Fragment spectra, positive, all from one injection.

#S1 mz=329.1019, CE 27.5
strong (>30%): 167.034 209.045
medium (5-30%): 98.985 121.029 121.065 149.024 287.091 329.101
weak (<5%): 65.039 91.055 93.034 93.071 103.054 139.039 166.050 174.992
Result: Peaks explained: 209.045 C10H9O5+, 167.034 C8H7O4+, 149.024 C8H5O3+, 121.065 C8H9O+, 121.029 C7H5O2+, 93.034 C6H5O+. Best ion formula, uncertain: C18H17O6+. Estimated probability 0.79.

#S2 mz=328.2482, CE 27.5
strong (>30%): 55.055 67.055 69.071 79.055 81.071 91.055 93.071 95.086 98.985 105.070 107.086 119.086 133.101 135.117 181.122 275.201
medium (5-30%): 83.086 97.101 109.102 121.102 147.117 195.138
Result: Fragment formulas: 275.201 C18H27O2+, 93.071 C7H9+, 81.071 C6H9+, 67.055 C5H7+. Likely formula C18H30O4 ([M+NH4]+, ion C18H34NO4+). Estimated probability 0.89.

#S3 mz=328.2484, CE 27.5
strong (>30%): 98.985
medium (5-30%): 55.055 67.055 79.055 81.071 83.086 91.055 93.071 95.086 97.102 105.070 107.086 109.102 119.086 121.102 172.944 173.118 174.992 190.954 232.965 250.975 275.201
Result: Fragments: 79.055 C6H7+, 67.055 C5H7+. Likely formula C18H30O4 ([M+NH4]+, ion C18H34NO4+). Estimated probability 0.82.

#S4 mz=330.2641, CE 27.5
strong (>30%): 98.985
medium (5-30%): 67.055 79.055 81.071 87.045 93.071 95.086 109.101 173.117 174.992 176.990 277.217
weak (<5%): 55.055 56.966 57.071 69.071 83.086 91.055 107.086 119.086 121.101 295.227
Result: Assigned ions: 93.071 C7H9+, 81.071 C6H9+, 67.055 C5H7+. The ion is C18H36NO4+. Much of the strong signal is not assigned to this ion.

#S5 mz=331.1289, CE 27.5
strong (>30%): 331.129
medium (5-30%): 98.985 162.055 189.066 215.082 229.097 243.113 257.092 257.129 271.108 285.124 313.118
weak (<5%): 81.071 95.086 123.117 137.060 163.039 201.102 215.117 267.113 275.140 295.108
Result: Fragment formulas: 313.118 C17H17N2O4+, 285.124 C16H17N2O3+, 229.097 C13H13N2O2+, 215.082 C12H11N2O2+. Best ion formula, uncertain: C17H19N2O5+. Estimated probability 0.58.

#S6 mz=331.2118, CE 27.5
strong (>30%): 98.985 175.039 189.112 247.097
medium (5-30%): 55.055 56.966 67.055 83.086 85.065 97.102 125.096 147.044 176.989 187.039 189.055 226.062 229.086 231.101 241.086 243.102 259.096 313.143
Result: Best ion formula, uncertain: C17H31O6+. The call may need more than this one scan. Much of the strong signal is not assigned to this ion.

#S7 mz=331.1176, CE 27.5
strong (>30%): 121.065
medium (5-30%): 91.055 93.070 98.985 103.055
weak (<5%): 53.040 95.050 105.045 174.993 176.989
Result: Fragment formulas: 121.065 C8H9O+, 103.055 C8H7+, 93.070 C7H9+, 91.055 C7H7+. Likely formula C18H18O6 ([M+H]+, ion C18H19O6+). Estimated probability 0.71.

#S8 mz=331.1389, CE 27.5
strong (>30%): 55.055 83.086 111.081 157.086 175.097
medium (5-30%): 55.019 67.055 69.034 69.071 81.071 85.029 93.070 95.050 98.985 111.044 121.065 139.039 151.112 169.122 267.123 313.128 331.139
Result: Main product ions: 175.097 C8H15O4+, 157.086 C8H13O3+, 83.086 C6H11+, 55.055 C4H7+. Likely formula C15H22O8 ([M+H]+, ion C15H23O8+). Estimated probability 0.85.

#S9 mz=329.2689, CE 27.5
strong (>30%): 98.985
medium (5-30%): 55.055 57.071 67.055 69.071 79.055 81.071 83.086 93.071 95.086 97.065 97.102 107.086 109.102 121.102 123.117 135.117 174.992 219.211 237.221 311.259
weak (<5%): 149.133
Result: Peaks explained: 237.221 C16H29O+, 219.211 C16H27+, 135.117 C10H15+, 121.102 C9H13+, 81.071 C6H9+, 69.071 C5H9+. The ion is C19H37O4+. Class: Glycerolipids. Estimated probability 1.00.

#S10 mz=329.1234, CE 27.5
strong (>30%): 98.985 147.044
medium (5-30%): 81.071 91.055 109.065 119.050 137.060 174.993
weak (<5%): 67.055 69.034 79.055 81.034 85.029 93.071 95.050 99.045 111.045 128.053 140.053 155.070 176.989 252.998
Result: Peaks explained: 147.044 C9H7O2+, 137.060 C8H9O2+, 119.050 C8H7O+. Likely formula C15H20O8 ([M+H]+, ion C15H21O8+). Class: Cinnamic acids and derivatives. Estimated probability 0.98.
Structure candidates for C15H20O8 [M+H]+, most likely first: O=C(C=Cc1ccc(O)cc1)OCC(O)C(O)C(O)C(O)CO (in silico) (11%); O=C(C=Cc1ccc(O)cc1)OC(C(O)CO)C(O)C(O)CO (in silico) (3%); something else (86%)

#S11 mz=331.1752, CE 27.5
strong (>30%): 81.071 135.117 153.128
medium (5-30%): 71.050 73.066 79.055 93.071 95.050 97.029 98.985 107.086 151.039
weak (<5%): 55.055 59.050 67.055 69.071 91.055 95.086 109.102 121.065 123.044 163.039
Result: Assigned ions: 153.128 C10H17O+, 135.117 C10H15+, 107.086 C8H11+, 93.071 C7H9+, 81.071 C6H9+, 71.050 C4H7O+. Best ion formula, uncertain: C16H27O7+. Estimated probability 0.80.

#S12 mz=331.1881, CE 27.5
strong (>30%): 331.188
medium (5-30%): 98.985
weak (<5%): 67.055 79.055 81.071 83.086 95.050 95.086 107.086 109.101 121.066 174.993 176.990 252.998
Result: Main product ions: 121.066 C8H9O+, 81.071 C6H9+. Best ion formula, uncertain: C18H28NaO4+. Estimated probability 0.78.

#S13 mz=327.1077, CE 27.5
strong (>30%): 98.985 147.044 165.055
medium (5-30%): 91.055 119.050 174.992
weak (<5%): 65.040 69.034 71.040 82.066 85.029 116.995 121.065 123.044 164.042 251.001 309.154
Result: Fragment formulas: 165.055 C9H9O3+, 147.044 C9H7O2+, 119.050 C8H7O+. Tentatively Coumaroyl Hexoside, O=C(C=Cc1ccc(O)cc1)OC1OC(CO)C(O)C(O)C1O or a related isomer (C15H18O8, [M+H]+). Estimated probability 0.61.

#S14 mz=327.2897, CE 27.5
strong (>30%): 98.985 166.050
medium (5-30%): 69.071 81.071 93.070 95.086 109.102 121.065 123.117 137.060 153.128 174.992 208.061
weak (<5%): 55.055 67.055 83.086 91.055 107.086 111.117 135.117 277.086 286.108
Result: Peaks explained: 123.117 C9H15+, 121.065 C8H9O+, 81.071 C6H9+, 69.071 C5H9+. Likely formula C20H38O3 ([M+H]+, ion C20H39O3+). Much of the strong signal is not assigned to this ion.

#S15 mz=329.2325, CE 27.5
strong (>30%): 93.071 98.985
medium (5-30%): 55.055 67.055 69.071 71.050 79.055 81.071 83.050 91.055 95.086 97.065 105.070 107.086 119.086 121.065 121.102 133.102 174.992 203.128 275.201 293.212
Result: Best ion formula, uncertain: C18H33O5+. Estimated probability 0.51.

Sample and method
Species named by the depositors: Osmanthus fragrans
Acquired on: Q Exactive
Title: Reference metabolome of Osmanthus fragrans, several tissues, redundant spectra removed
